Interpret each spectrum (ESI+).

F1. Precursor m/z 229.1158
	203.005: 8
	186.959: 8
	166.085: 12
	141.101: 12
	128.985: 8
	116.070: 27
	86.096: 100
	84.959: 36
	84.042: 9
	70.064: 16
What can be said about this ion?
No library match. No confident formula. By mass alone: 116.070 C5H10NO2+, 86.096 C5H12N+, 70.064 C4H8N+. Often a marker: 86.096 (leucine or isoleucine immonium), 70.064 (proline immonium); isomers are possible. RT = 1.2 min

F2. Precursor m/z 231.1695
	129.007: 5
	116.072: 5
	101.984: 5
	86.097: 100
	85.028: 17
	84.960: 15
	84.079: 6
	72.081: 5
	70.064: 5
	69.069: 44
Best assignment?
Ion C11H23N2O3+, likely [M+H]+ of C11H22N2O3; structure open. Likely class: Carboxylic acids and derivatives. RT = 1.2 min.
Assigned peaks: 69.069 = C5H9+; 72.081 = C4H10N+; 85.028 = C4H5O2+; 86.097 = C5H12N+
Chance of each structure for C11H22N2O3 [M+H]+: Leucylvaline, CC(C)CC(N)C(=O)NC(C(=O)O)C(C)C: 10%; H-Ile-Val-OH, CCC(C)C(N)C(=O)NC(C(=O)O)C(C)C: 8%; other: 82%

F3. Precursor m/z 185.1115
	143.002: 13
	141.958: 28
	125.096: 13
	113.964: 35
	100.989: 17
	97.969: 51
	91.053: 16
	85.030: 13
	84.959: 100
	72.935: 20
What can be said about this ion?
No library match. No confident formula. RT = 1.2 min

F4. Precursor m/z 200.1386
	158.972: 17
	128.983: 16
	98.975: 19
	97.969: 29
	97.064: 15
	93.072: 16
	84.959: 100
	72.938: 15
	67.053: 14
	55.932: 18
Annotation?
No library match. No confident formula. RT = 1.2 min

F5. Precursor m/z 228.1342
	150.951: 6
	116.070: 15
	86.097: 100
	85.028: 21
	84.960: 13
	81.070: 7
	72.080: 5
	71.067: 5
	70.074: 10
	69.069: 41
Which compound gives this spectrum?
Tentative composition C10H18N3O3+. RT = 1.2 min.
Assigned peaks: 69.069 = C5H9+; 81.070 = C6H9+; 85.028 = C4H5O2+; 86.097 = C5H12N+; 116.070 = C5H10NO2+

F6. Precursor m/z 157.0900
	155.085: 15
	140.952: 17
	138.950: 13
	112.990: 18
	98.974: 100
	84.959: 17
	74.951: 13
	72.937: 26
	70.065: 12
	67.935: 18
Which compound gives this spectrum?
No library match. No confident formula. RT = 1.3 min

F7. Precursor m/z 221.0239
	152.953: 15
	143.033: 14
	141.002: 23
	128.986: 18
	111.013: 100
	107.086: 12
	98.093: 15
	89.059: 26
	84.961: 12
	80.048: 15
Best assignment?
The ion at 111.013 would be the monomer if this is a proton-bound dimer. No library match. No confident formula. By mass alone: 89.059 C4H9O2+. Often a marker: 89.059 (polyethylene glycol unit); isomers are possible. RT = 1.3 min

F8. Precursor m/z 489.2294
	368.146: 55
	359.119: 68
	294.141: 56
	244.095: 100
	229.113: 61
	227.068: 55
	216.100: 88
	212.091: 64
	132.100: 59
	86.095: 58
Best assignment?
[M+H]+ of C19H32N6O9; a weak lead is CCC(C)C(NC(=O)C(CC(N)=O)NC(=O)C(CCC(=O)O)NC(=O)C(N)CC(N)=O)C(=O)O or something close to it. RT = 1.3 min.
Assigned peaks: 212.091 = C10H14NO4+; 227.068 = C10H7N6O+; 229.113 = C5H17N4O6+; 294.141 = C9H20N5O6+; 359.119 = C13H19N4O8+; 368.146 = C16H22N3O7+
Chance of each structure for C19H32N6O9 [M+H]+: CCC(C)C(NC(=O)C(CC(N)=O)NC(=O)C(CCC(=O)O)NC(=O)C(N)CC(N)=O)C(=O)O: 25%; CC(C)CC(NC(=O)C(CC(N)=O)NC(=O)C(CCC(=O)O)NC(=O)C(N)CC(N)=O)C(=O)O (in silico): 8%; other: 67%

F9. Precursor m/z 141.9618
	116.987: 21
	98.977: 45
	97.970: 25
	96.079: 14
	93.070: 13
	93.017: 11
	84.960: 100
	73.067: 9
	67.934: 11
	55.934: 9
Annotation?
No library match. No confident formula. RT = 1.3 min

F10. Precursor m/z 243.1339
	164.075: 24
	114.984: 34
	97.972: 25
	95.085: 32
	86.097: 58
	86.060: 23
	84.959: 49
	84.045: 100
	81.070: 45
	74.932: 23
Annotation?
Ion C11H19N2O4+, likely [M+H]+ of C11H18N2O4; structure open. Some main peaks are unassigned, so the spectrum may be mixed. RT = 1.3 min

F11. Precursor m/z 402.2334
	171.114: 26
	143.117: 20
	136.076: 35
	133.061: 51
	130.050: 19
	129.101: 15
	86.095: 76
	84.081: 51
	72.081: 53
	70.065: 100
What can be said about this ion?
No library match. No confident formula. By mass alone: 136.076 C8H10NO+, 130.050 C5H8NO3+, 86.095 C5H12N+, 84.081 C5H10N+, 72.081 C4H10N+, 70.065 C4H8N+. Often a marker: 136.076 (tyrosine immonium), 86.095 (leucine or isoleucine immonium), 84.081 (lysine or pipecolate immonium); isomers are possible. RT = 1.4 min

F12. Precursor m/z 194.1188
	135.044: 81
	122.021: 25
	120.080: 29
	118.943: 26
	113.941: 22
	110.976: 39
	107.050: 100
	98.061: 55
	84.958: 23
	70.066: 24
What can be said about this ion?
Tentative composition C11H16NO2+. Some main peaks are unassigned, so the spectrum may be mixed. RT = 1.4 min

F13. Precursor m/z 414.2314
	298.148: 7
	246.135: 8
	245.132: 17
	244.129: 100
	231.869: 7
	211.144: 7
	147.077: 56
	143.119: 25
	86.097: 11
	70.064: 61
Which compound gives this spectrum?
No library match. No confident formula. By mass alone: 143.119 C7H15N2O+, 86.097 C5H12N+, 70.064 C4H8N+. Often a marker: 70.064 (proline immonium); isomers are possible. RT = 1.4 min

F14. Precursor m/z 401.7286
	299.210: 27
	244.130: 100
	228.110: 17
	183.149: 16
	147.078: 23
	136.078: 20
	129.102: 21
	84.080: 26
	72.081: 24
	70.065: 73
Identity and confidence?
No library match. No confident formula. By mass alone: 84.080 C5H10N+, 72.081 C4H10N+, 70.065 C4H8N+. Often a marker: 84.080 (lysine or pipecolate immonium), 70.065 (proline immonium); isomers are possible. RT = 1.4 min

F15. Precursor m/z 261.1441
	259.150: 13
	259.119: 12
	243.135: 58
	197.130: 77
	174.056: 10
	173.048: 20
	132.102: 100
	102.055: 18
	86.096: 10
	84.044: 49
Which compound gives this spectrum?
Ion C11H21N2O5+, likely [M+H]+ of C11H20N2O5; structure open. Likely class: Carboxylic acids and derivatives. RT = 1.4 min.
Assigned peaks: 84.044 = C4H6NO+; 86.096 = C5H12N+; 102.055 = C4H8NO2+; 132.102 = C6H14NO2+; 197.130 = C10H17N2O2+ (loss of CH2O2 + H2O); 243.135 = C11H19N2O4+ (loss of H2O)

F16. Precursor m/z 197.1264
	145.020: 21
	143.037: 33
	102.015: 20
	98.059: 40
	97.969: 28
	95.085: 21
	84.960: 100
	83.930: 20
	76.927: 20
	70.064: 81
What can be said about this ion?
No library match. No confident formula. By mass alone: 95.085 C7H11+, 70.064 C4H8N+. Often a marker: 70.064 (proline immonium); isomers are possible. RT = 1.4 min

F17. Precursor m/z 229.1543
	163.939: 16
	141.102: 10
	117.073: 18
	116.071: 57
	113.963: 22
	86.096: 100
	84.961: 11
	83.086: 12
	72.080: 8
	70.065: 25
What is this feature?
Ion C11H21N2O3+, likely [M+H]+ of C11H20N2O3; structure open. Likely class: Carboxylic acids and derivatives. RT = 1.4 min.
Assigned peaks: 70.065 = C4H8N+; 72.080 = C4H10N+; 83.086 = C6H11+; 86.096 = C5H12N+; 116.071 = C5H10NO2+; 141.102 = C7H13N2O+ (loss of C4H8O2)
Chance of each structure for C11H20N2O3 [M+H]+: Leucylproline, CC(C)CC(N)C(=O)N1CCCC1C(=O)O: 14%; H-Ile-Pro-OH, CCC(C)C(N)C(=O)N1CCCC1C(=O)O: 4%; other: 82%

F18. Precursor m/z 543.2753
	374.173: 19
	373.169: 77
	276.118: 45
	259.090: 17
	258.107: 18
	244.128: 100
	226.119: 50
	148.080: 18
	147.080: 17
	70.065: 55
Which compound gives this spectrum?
Ion C23H39N6O9+, likely [M+H]+ of C23H38N6O9; structure open. A better scan would help confirm this. RT = 1.5 min.
Assigned peaks: 70.065 = C4H8N+; 147.080 = C10H11O+; 226.119 = C10H16N3O3+; 244.128 = C10H18N3O4+; 276.118 = C10H18N3O6+; 373.169 = C10H25N6O9+
Chance of each structure for C23H38N6O9 [M+H]+: CCC(C)C(NC(=O)CN)C(=O)N1CCCC1C(=O)NC(CCC(N)=O)C(=O)NC(CCC(=O)O)C(=O)O (in silico): 7%; CC(C)CC(NC(=O)CN)C(=O)N1CCCC1C(=O)NC(CCC(N)=O)C(=O)NC(CCC(=O)O)C(=O)O (in silico): 5%; other: 88%

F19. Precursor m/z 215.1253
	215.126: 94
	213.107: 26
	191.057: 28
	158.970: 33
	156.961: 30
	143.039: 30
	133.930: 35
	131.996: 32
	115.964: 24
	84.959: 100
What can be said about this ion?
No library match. No confident formula. RT = 1.5 min

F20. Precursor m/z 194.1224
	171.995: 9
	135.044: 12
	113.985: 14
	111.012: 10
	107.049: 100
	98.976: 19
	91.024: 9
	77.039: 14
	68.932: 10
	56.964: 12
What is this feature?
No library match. No confident formula. RT = 1.5 min

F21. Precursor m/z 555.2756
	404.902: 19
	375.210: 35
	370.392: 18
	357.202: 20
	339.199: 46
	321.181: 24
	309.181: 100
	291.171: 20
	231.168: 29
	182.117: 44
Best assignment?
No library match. No confident formula. Losses from the precursor: C6H12O6 to 375.210, C12H20O10 to 231.168. RT = 1.6 min

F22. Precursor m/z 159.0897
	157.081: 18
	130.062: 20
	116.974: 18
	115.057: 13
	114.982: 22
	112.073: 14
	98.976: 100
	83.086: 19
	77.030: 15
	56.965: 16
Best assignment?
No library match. No confident formula. By mass alone: 83.086 C6H11+. RT = 1.6 min

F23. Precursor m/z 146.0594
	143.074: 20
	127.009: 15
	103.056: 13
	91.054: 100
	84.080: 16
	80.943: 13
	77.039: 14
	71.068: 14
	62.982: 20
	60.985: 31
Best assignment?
Tentative composition C9H8NO+. Some main peaks are unassigned, so the spectrum may be mixed. RT = 1.6 min

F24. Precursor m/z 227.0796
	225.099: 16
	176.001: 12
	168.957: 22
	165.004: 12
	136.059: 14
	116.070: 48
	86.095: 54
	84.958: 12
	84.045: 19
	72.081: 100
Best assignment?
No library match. No confident formula. By mass alone: 116.070 C5H10NO2+, 84.045 C4H6NO+, 72.081 C4H10N+. Often a marker: 84.045 (glutamate or glutamine fragment); isomers are possible. RT = 1.6 min

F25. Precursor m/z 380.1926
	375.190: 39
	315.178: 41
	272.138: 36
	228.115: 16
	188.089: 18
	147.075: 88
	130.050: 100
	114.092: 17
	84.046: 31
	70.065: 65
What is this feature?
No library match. No confident formula. By mass alone: 130.050 C5H8NO3+, 70.065 C4H8N+. Often a marker: 70.065 (proline immonium); isomers are possible. RT = 1.6 min

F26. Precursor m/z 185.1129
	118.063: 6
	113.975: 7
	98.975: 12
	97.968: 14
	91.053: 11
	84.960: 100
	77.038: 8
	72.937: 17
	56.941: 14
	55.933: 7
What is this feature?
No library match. No confident formula. RT = 1.7 min

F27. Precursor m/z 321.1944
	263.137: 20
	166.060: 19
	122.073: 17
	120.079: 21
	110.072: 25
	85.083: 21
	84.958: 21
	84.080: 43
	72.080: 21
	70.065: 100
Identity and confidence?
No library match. No confident formula. By mass alone: 84.080 C5H10N+, 72.080 C4H10N+, 70.065 C4H8N+. Often a marker: 84.080 (lysine or pipecolate immonium), 70.065 (proline immonium); isomers are possible. RT = 1.7 min

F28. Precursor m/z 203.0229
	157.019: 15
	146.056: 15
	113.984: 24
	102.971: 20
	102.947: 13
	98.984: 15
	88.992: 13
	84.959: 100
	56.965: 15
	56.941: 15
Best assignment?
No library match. No confident formula. Losses from the precursor: C6H10O4 to 56.965. RT = 1.8 min

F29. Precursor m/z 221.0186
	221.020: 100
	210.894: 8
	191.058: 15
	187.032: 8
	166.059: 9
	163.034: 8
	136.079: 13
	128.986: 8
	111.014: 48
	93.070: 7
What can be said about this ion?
The ion at 111.014 would be the monomer if this is a proton-bound dimer. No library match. No confident formula. RT = 1.8 min

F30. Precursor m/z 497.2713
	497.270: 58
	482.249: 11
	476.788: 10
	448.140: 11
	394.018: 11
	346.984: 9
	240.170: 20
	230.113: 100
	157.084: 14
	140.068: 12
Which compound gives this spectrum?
Tentative composition C22H37N6O7+. RT = 1.8 min.
Assigned peaks: 140.068 = C5H8N4O+•; 230.113 = C9H16N3O4+; 240.170 = C12H22N3O2+; 482.249 = C21H34N6O7+•; 497.270 = C22H37N6O7+ (precursor)
Chance of each structure for C22H36N6O7 [M+H]+: CCC(C)C(NC(=O)C1CCCN1C(=O)CN)C(=O)N1CCCC1C(=O)NC(CC(N)=O)C(=O)O: 16%; CCC(C)C(NC(=O)CNC(=O)C1CCCN1)C(=O)N1CCCC1C(=O)NC(CC(N)=O)C(=O)O (in silico): 5%; other: 79%

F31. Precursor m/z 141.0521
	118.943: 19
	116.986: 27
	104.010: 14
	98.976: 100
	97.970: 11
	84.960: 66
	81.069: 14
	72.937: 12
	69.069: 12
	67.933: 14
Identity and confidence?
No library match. No confident formula. By mass alone: 69.069 C5H9+. RT = 1.8 min

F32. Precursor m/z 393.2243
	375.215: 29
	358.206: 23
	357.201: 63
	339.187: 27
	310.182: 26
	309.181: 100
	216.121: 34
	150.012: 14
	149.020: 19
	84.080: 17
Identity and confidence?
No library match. No confident formula. Losses from the precursor: H2O to 375.215, 2 H2O to 357.201. RT = 1.8 min

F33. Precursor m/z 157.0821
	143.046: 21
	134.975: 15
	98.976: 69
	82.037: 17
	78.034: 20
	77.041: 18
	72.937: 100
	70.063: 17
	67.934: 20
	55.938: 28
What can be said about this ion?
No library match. No confident formula. RT = 1.8 min

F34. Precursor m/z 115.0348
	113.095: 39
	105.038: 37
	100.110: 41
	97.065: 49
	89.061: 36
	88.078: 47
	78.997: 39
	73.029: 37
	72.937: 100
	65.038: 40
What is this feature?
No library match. No confident formula. RT = 1.9 min

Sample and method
Source: Pseudomonas psychrophila
Medium: 10% cheese curd agar
Method: Bruker Impact II qTOF, 100% methanol
Extract: acetonitrile
Strain: JB418
Dataset: 20200311 Pseudomonas psychrophila sp JB418 MS2
Tags: Pseudomonas psychrophila
